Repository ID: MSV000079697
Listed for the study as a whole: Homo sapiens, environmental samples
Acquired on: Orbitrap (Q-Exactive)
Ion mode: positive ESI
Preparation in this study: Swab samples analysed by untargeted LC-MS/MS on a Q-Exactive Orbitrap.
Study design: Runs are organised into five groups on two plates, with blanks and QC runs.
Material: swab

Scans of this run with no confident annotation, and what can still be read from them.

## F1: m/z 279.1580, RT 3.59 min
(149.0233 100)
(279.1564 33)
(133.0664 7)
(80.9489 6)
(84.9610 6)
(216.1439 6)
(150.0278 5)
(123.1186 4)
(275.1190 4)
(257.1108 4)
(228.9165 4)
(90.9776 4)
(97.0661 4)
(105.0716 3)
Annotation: Tentatively Dibutyl phthalate, CCCCOC(=O)c1ccccc1C(=O)OCCCC or a related isomer (C16H22O4, [M+H]+). Likely class: Benzene and substituted derivatives. A better scan would help confirm this.
Structure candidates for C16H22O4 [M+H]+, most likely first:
- Dibutyl phthalate, CCCCOC(=O)c1ccccc1C(=O)OCCCC (0.62)
- Diisobutyl phthalate, CC(C)COC(=O)c1ccccc1C(=O)OCC(C)C (0.07)
- other (0.31)
Peak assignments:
- m/z 149.0233 C8H5O3+

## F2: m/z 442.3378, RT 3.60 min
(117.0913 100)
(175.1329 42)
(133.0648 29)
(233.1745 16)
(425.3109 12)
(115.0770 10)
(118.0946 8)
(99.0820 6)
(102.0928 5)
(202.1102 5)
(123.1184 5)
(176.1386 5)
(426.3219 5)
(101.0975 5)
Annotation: Tentatively PPG (7), CC(O)COC(C)COC(C)COC(C)COC(C)COC(C)COC(C)CO or a related isomer (C21H44O8, [M+NH4]+). Another ion of the same compound would help confirm this.
Peak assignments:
- m/z 425.3109 C21H45O8+ (loss of NH3)
- m/z 233.1745 C12H25O4+
- m/z 175.1329 C9H19O3+
- m/z 133.0648 C9H9O+
- m/z 117.0913 C6H13O2+

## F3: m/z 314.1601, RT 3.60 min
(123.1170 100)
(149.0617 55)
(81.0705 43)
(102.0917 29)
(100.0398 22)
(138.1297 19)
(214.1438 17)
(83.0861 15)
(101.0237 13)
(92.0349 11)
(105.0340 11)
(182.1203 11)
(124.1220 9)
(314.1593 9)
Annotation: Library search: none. Formula: undetermined. Fragments with one fitting formula: 102.0917 C5H12NO+, 101.0237 C4H5O3+, 100.0398 C4H6NO2+, 83.0861 C6H11+, 81.0705 C6H9+.

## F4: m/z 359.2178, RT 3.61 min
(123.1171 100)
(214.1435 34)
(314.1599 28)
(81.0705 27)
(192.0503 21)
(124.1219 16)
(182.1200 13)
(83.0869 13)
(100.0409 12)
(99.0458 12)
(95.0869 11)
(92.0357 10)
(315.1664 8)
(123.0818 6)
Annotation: Ion C17H31N2O6+, likely [M+NH4]+ of C17H27NO6; structure open.
Peak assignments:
- m/z 314.1599 C15H24NO6+ (loss of C2H7N)
- m/z 214.1435 C11H20NO3+
- m/z 192.0503 C6H10NO6+
- m/z 81.0705 C6H9+

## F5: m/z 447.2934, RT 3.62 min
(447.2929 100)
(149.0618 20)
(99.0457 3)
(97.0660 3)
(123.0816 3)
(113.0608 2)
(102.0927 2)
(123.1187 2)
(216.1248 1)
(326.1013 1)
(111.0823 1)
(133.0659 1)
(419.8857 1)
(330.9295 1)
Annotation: Tentative composition C21H44NaO8+. Another ion of the same compound would help confirm this.

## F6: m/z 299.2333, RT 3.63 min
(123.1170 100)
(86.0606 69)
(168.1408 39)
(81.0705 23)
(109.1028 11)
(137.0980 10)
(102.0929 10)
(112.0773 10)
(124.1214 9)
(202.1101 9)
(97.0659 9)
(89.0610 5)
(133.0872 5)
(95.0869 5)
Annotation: Tentative composition C16H31N2O3+. Another ion of the same compound would help confirm this.
Peak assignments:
- m/z 97.0659 C6H9O+
- m/z 86.0606 C4H8NO+
- m/z 81.0705 C6H9+

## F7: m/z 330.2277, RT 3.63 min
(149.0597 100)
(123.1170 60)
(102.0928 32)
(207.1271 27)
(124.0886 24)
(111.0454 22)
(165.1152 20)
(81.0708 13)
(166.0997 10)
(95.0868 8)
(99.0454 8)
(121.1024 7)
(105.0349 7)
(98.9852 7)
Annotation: Ion C17H32NO5+, likely [M+NH4]+ of C17H28O5; structure open. A better scan would help confirm this.
Peak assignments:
- m/z 166.0997 C10H14O2+•
- m/z 165.1152 C10H15NO+•
- m/z 149.0597 C9H9O2+
- m/z 121.1024 C9H13+
- m/z 81.0708 C6H9+

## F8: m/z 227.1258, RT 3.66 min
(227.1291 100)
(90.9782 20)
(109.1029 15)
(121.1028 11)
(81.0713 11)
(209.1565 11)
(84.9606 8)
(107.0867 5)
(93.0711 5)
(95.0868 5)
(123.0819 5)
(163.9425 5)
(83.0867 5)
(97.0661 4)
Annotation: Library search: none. Formula: undetermined.

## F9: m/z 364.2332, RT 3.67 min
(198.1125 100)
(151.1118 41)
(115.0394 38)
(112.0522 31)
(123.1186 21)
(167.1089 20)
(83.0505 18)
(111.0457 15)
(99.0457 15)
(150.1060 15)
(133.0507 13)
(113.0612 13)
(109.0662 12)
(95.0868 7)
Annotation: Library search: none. Formula candidates: C17H34NO7+, score 0.29. Fragments with one fitting formula: 115.0394 C5H7O3+.

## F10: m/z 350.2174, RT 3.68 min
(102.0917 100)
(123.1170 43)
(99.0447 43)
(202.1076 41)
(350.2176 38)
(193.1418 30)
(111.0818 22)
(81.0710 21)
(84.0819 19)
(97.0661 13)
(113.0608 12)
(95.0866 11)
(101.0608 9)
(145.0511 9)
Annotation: Tentative composition C16H32NO7+. The call may need more than this one scan.
Peak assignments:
- m/z 350.2176 C16H32NO7+ precursor
- m/z 202.1076 C9H16NO4+
- m/z 113.0608 C6H9O2+
- m/z 102.0917 C5H12NO+
- m/z 101.0608 C5H9O2+
- m/z 99.0447 C5H7O2+
- m/z 95.0866 C7H11+
- m/z 84.0819 C5H10N+
- m/z 81.0710 C6H9+

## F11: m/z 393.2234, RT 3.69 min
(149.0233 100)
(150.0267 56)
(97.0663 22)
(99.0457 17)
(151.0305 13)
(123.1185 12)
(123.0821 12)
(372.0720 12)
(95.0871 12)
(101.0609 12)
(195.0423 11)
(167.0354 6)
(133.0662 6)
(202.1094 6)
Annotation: Tentative composition C20H34NaO6+. A better scan would help confirm this. Some main peaks are unassigned, so the spectrum may be mixed.

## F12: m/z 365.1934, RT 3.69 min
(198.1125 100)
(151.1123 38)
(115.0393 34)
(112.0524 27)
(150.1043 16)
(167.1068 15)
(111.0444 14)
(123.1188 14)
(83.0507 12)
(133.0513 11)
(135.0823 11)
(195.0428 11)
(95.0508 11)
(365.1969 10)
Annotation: Tentative composition C18H30NaO6+. A better scan would help confirm this.

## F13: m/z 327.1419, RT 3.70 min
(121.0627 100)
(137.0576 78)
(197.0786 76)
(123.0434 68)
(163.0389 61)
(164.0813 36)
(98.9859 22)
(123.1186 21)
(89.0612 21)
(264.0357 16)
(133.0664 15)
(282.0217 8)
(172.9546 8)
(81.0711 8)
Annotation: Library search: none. Formula candidates: C14H24NaO7+, score 0.10.

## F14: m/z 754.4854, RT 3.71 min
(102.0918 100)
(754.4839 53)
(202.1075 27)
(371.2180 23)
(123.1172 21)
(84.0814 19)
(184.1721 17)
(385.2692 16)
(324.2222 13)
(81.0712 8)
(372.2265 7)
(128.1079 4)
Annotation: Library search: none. Formula: undetermined. Fragments with one fitting formula: 102.0918 C5H12NO+, 84.0814 C5H10N+. Possible markers: 84.0814 (lysine or pipecolate immonium).

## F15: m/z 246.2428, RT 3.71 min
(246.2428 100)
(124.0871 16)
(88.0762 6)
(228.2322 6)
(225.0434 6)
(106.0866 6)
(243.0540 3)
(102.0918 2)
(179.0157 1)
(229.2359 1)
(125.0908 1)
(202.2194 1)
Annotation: Ion formula C14H32NO2+; adduct and structure open. A better scan would help confirm this.
